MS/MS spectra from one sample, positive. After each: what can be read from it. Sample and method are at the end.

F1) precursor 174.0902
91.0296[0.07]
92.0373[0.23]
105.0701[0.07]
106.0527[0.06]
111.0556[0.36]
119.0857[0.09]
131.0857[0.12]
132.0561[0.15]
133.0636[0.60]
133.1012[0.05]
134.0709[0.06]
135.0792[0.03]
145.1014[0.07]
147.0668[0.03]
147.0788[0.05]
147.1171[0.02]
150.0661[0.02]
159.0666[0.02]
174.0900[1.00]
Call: Low-mass fragments fit 147.0668 C7H7N4+, 134.0709 C7H8N3+, 131.0857 C10H11+, 119.0857 C9H11+, 105.0701 C8H9+. tR 8.6 min.

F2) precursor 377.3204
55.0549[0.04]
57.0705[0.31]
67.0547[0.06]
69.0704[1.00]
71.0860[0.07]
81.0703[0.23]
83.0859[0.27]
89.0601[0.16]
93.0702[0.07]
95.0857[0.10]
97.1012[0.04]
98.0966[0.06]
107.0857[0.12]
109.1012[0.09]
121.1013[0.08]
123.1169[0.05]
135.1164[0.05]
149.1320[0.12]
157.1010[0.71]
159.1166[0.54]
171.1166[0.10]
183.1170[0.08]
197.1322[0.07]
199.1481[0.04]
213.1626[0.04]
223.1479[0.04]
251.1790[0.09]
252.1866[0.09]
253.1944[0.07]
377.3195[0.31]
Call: Low-mass fragments fit 171.1166 C13H15+, 157.1010 C12H13+, 149.1320 C11H17+, 109.1012 C8H13+, 107.0857 C8H11+, 98.0966 C6H12N+, 95.0857 C7H11+, 93.0702 C7H9+, 89.0601 C4H9O2+, 83.0859 C6H11+, 81.0703 C6H9+, 71.0860 C5H11+, 69.0704 C5H9+, 67.0547 C5H7+, 57.0705 C4H9+. tR 8.8 min.

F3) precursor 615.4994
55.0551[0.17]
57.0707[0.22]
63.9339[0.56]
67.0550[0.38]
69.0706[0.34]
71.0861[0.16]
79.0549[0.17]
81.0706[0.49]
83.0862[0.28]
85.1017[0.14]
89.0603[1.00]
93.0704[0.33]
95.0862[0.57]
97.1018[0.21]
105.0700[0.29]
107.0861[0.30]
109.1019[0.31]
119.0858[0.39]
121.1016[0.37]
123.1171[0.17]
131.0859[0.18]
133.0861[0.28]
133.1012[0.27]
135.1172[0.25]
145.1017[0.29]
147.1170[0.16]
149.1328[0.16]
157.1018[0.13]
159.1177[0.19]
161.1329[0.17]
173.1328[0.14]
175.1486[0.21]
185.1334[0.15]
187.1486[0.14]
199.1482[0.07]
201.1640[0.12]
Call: Low-mass fragments fit 173.1328 C13H17+, 161.1329 C12H17+, 157.1018 C12H13+, 149.1328 C11H17+, 131.0859 C10H11+, 119.0858 C9H11+, 109.1019 C8H13+, 107.0861 C8H11+, 105.0700 C8H9+, 97.1018 C7H13+, 95.0862 C7H11+, 93.0704 C7H9+, 89.0603 C4H9O2+, 85.1017 C6H13+, 83.0862 C6H11+, 81.0706 C6H9+, 79.0549 C6H7+, 71.0861 C5H11+, 69.0706 C5H9+, 67.0550 C5H7+, 57.0707 C4H9+, 55.0551 C4H7+. tR 8.8 min.

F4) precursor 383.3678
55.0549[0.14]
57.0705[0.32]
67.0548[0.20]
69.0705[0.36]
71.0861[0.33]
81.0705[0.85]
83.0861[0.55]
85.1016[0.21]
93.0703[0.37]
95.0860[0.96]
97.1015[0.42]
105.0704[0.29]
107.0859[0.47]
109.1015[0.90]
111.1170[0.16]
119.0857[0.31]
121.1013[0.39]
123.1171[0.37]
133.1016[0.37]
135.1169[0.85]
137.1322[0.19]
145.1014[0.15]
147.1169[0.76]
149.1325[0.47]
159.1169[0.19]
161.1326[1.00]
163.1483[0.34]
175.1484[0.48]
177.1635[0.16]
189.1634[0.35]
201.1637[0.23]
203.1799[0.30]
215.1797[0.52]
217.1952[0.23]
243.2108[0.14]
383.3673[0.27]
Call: Low-mass fragments fit 163.1483 C12H19+, 161.1326 C12H17+, 149.1325 C11H17+, 137.1322 C10H17+, 119.0857 C9H11+, 111.1170 C8H15+, 109.1015 C8H13+, 107.0859 C8H11+, 105.0704 C8H9+, 97.1015 C7H13+, 95.0860 C7H11+, 93.0703 C7H9+, 85.1016 C6H13+, 83.0861 C6H11+, 81.0705 C6H9+, 71.0861 C5H11+, 69.0705 C5H9+, 67.0548 C5H7+, 57.0705 C4H9+, 55.0549 C4H7+. tR 8.6 min.

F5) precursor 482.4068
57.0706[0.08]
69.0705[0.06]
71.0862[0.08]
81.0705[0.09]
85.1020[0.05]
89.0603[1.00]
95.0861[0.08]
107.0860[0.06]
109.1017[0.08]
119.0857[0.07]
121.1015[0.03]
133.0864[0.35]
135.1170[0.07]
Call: Low-mass fragments fit 119.0857 C9H11+, 109.1017 C8H13+, 107.0860 C8H11+, 95.0861 C7H11+, 89.0603 C4H9O2+, 85.1020 C6H13+, 81.0705 C6H9+, 71.0862 C5H11+, 69.0705 C5H9+, 57.0706 C4H9+. tR 8.8 min.

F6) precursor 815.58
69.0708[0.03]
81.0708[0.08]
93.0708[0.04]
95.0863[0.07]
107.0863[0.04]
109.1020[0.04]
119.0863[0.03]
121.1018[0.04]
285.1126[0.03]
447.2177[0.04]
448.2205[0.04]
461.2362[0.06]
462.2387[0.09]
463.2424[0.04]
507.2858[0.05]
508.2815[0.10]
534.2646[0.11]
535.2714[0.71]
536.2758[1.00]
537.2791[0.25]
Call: Low-mass fragments fit 95.0863 C7H11+, 81.0708 C6H9+. tR 8.6 min.

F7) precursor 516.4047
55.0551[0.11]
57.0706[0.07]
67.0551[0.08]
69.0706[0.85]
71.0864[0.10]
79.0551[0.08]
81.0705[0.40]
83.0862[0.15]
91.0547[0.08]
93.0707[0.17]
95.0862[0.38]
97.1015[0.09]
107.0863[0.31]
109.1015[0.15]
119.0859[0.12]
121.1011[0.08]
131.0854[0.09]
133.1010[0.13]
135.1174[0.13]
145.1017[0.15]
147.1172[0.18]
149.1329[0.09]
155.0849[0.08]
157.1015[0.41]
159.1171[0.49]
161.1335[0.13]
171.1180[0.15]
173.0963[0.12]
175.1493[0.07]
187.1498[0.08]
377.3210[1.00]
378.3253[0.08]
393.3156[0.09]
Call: Low-mass fragments fit 171.1180 C13H15+, 161.1335 C12H17+, 157.1015 C12H13+, 149.1329 C11H17+, 131.0854 C10H11+, 119.0859 C9H11+, 109.1015 C8H13+, 107.0863 C8H11+, 97.1015 C7H13+, 95.0862 C7H11+, 93.0707 C7H9+, 91.0547 C7H7+, 83.0862 C6H11+, 81.0705 C6H9+, 79.0551 C6H7+, 71.0864 C5H11+, 69.0706 C5H9+, 67.0551 C5H7+, 57.0706 C4H9+, 55.0551 C4H7+. tR 8.7 min.

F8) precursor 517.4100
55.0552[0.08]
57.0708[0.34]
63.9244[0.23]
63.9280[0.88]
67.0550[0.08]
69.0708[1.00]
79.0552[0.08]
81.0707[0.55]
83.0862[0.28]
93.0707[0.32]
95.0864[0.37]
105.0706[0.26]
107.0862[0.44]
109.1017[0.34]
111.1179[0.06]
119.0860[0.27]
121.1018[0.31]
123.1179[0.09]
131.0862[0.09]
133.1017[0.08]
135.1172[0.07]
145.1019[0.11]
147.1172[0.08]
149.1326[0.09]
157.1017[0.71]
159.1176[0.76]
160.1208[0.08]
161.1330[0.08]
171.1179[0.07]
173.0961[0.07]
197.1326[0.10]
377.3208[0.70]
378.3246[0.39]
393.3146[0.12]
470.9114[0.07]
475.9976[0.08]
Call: Best ion formula, uncertain: C32H54NO4+. The selected precursor is its M+1 isotope peak. tR 8.7 min.

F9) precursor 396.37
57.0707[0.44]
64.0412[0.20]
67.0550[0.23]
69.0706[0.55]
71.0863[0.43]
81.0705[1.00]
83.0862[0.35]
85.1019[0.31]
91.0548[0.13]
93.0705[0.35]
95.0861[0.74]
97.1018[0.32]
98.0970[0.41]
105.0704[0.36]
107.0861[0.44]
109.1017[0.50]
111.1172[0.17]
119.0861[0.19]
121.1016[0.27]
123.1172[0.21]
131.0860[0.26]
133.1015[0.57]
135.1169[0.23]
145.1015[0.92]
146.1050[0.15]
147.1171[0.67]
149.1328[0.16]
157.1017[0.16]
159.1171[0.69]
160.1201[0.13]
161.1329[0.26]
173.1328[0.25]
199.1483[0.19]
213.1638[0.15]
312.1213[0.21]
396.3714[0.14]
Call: Low-mass fragments fit 173.1328 C13H17+, 161.1329 C12H17+, 157.1017 C12H13+, 149.1328 C11H17+, 131.0860 C10H11+, 119.0861 C9H11+, 111.1172 C8H15+, 109.1017 C8H13+, 107.0861 C8H11+, 105.0704 C8H9+, 98.0970 C6H12N+, 97.1018 C7H13+, 95.0861 C7H11+, 93.0705 C7H9+, 91.0548 C7H7+, 85.1019 C6H13+, 83.0862 C6H11+, 81.0705 C6H9+, 71.0863 C5H11+, 69.0706 C5H9+, 67.0550 C5H7+, 57.0707 C4H9+. tR 8.6 min.

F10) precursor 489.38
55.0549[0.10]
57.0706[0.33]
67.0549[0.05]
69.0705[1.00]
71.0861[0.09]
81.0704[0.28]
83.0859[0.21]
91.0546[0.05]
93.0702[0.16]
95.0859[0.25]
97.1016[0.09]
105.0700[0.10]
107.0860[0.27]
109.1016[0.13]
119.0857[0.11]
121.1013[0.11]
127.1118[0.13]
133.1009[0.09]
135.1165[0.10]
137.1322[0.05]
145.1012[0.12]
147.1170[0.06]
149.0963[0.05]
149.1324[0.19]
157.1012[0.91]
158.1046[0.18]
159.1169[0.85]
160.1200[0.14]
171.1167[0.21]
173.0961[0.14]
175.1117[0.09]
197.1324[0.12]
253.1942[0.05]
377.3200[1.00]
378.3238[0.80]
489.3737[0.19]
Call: Low-mass fragments fit 171.1167 C13H15+, 157.1012 C12H13+, 149.1324 C11H17+, 119.0857 C9H11+, 109.1016 C8H13+, 107.0860 C8H11+, 105.0700 C8H9+, 97.1016 C7H13+, 95.0859 C7H11+, 93.0702 C7H9+, 91.0546 C7H7+, 83.0859 C6H11+, 81.0704 C6H9+, 71.0861 C5H11+, 69.0705 C5H9+, 57.0706 C4H9+, 55.0549 C4H7+. tR 8.7 min.

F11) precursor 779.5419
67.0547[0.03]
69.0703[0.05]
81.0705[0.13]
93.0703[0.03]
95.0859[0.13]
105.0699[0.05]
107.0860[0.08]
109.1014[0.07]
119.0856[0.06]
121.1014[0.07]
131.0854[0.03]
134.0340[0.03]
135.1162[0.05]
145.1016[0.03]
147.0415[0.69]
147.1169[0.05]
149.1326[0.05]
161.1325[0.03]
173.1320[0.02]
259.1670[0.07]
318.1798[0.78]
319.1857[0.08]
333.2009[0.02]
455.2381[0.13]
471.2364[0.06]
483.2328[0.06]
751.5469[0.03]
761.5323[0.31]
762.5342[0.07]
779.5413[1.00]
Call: Low-mass fragments fit 149.1326 C11H17+, 119.0856 C9H11+, 109.1014 C8H13+, 107.0860 C8H11+, 105.0699 C8H9+, 95.0859 C7H11+, 81.0705 C6H9+, 69.0703 C5H9+. tR 8.8 min.

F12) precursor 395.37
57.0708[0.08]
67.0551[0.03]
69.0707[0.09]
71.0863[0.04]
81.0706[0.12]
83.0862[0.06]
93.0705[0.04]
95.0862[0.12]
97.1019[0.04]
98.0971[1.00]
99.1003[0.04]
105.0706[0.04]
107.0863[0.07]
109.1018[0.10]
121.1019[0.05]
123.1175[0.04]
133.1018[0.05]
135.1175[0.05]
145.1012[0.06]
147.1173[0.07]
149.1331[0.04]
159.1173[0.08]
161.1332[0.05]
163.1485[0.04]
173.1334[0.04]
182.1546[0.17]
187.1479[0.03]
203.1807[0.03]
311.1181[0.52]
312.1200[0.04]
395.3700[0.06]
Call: Low-mass fragments fit 161.1332 C12H17+, 109.1018 C8H13+, 107.0863 C8H11+, 98.0971 C6H12N+, 95.0862 C7H11+, 83.0862 C6H11+, 81.0706 C6H9+, 69.0707 C5H9+, 57.0708 C4H9+. tR 8.8 min.

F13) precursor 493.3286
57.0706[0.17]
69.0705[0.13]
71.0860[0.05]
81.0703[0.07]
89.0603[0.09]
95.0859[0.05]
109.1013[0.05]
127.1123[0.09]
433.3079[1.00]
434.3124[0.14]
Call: Low-mass fragments fit 127.1123 C8H15O+, 109.1013 C8H13+, 89.0603 C4H9O2+, 81.0703 C6H9+, 69.0705 C5H9+, 57.0706 C4H9+. tR 8.7 min.

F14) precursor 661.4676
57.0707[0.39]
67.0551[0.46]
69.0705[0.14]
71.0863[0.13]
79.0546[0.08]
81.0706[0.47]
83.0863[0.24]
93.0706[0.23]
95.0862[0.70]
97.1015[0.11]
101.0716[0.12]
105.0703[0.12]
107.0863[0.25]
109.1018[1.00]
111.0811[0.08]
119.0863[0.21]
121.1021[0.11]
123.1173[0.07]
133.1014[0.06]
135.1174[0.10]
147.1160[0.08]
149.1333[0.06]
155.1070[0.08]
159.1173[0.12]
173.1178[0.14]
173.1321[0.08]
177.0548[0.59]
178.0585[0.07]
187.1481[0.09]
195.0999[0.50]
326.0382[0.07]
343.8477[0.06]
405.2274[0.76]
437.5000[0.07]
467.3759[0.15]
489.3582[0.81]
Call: Low-mass fragments fit 173.1321 C13H17+, 173.1178 C9H17O3+, 155.1070 C9H15O2+, 149.1333 C11H17+, 119.0863 C9H11+, 111.0811 C7H11O+, 109.1018 C8H13+, 107.0863 C8H11+, 105.0703 C8H9+, 101.0716 C4H9N2O+, 97.1015 C7H13+, 95.0862 C7H11+, 93.0706 C7H9+, 83.0863 C6H11+, 81.0706 C6H9+, 79.0546 C6H7+, 71.0863 C5H11+, 69.0705 C5H9+, 67.0551 C5H7+, 57.0707 C4H9+. tR 8.8 min.

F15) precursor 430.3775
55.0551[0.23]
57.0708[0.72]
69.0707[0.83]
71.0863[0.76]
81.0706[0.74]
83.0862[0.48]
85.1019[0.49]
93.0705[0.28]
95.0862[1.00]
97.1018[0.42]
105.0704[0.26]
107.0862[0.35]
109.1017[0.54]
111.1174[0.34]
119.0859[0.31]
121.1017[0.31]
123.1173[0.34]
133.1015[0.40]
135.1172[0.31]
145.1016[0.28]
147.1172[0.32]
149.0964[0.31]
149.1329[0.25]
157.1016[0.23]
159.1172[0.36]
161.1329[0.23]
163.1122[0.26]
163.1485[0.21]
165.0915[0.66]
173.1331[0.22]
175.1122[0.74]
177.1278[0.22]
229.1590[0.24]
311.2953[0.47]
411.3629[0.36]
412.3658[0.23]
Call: Best ion formula, uncertain: C29H49O2+. The selected precursor is its M+1 isotope peak. tR 8.7 min.

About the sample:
Organism: Euphorbiaceae
Instrument: Q-Exactive Plus
Preparation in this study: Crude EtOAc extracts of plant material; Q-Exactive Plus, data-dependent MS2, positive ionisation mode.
This injection: extract: ethyl acetate; material: plant crude extract; method: Q-Exactive Plus, ddMS2, positive mode; setting: New Caledonia
Data set: New Caledonian Euphorbiaceae part1
Tags: euphorbiaceae, new-caledonia
Accession: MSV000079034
